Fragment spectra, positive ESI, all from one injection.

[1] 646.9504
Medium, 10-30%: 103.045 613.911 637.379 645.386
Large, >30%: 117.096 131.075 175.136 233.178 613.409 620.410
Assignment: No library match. No confident formula. RT 7.8 min.

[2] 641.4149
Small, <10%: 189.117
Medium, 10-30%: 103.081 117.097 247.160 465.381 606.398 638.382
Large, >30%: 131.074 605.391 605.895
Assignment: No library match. No confident formula. Losses from the precursor: 2 H2O to 605.391, C6H8O6 to 465.381. RT 7.9 min.

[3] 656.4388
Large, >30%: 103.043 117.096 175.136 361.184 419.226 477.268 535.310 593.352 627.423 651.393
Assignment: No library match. No confident formula. RT 8.0 min.

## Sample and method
Species: Mus musculus
MS platform: impact
Study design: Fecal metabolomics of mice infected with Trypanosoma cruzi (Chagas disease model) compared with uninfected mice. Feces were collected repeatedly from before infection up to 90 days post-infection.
Extract: 50% methanol
Health: healthy
Treatment: uninfected control
Infection phase: post
Latitude and longitude as deposited: 32.84 N, 117.26 W
Method: LC-MS C18 positive ESI, maXis Impact
Time: day 21 post-infection
Material: feces
Tags: Chagas, fecal, Trypanosoma cruzi
Repository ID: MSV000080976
